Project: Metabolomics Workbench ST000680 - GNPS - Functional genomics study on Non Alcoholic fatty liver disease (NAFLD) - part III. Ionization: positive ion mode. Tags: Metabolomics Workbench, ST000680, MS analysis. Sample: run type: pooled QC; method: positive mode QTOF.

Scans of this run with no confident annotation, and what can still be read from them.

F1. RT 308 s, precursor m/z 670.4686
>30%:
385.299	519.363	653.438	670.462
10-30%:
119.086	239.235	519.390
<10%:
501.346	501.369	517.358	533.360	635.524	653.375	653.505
Tentative composition C40H64NO7+.
Peak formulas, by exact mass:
  670.462: C40H64NO7+ (precursor)
  653.438: C40H61O7+ (loss of NH3)
  519.390: C31H53NO5+•
  385.299: C25H39NO2+•
  119.086: C9H11+

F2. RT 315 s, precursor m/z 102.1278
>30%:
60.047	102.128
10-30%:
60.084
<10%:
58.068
Tentative composition C6H16N+.

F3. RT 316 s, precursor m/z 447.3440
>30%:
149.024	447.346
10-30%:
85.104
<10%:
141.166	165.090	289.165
Tentative composition C28H47O4+.
Peak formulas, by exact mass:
  447.346: C28H47O4+ (precursor)
  165.090: C10H13O2+
  149.024: C8H5O3+

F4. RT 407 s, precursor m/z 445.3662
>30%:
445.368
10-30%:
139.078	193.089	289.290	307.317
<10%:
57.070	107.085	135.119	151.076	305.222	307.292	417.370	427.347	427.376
Tentative composition C29H49O3+. This spectrum alone may not be enough to confirm it.

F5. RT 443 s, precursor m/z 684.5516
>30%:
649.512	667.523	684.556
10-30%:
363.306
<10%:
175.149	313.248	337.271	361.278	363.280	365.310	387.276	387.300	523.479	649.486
Formula candidates: C38H74N3O7+ (score 0.70, explains 81%). Top candidate: [M+NH4]+ of C38H70N2O7. If C38H74N3O7+: fragment formulas: 667.523 C38H71N2O7+, 649.512 C38H69N2O6+, 387.276 C21H39O6+, 363.306 C27H39+, 363.280 C25H35N2+, 337.271 C16H37N2O5+, 313.248 C17H33N2O3+. Losses from the precursor: NH3 to 667.523, H2O + NH3 to 649.512.

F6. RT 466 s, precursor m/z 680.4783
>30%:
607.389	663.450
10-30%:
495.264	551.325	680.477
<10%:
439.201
Likely Tris(2,4-di-tert-butylphenyl)phosphate, CC(C)(C)c1ccc(OP(=O)(Oc2ccc(C(C)(C)C)cc2C(C)(C)C)Oc2ccc(C(C)(C)C)cc2C(C)(C)C)c(C(C)(C)C)c1 (C42H63O4P, [M+NH4]+). Likely class: Organic phosphoric acids and derivatives.
Chance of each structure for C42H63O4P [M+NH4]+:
  Tris(2,4-di-tert-butylphenyl)phosphate, CC(C)(C)c1ccc(OP(=O)(Oc2ccc(C(C)(C)C)cc2C(C)(C)C)Oc2ccc(C(C)(C)C)cc2C(C)(C)C)c(C(C)(C)C)c1 0.73
  tris(3,5-ditert-butylphenyl) phosphate, CC(C)(C)c1cc(OP(=O)(Oc2cc(C(C)(C)C)cc(C(C)(C)C)c2)Oc2cc(C(C)(C)C)cc(C(C)(C)C)c2)cc(C(C)(C)C)c1 0.04
  other 0.23
Peak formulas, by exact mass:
  680.477: C42H67NO4P+ (precursor)
  663.450: C42H64O4P+ (loss of NH3)
  607.389: C38H56O4P+ (loss of C4H11N)
  551.325: C34H48O4P+
  495.264: C30H40O4P+
  439.201: C26H32O4P+

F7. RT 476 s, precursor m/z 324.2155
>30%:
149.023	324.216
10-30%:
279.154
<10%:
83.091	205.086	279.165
Tentative composition C18H30NO4+. This spectrum alone may not be enough to confirm it.
Chance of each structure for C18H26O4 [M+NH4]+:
  Dipentyl phthalate, CCCCCOC(=O)c1ccccc1C(=O)OCCCCC 0.21
  other 0.79
Peak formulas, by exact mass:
  324.216: C18H30NO4+ (precursor)
  149.023: C8H5O3+

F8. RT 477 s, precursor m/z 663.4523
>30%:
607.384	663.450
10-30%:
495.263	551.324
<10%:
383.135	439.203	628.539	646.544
Tentative composition C42H64O4P+. Another ion of the same compound would help confirm this.
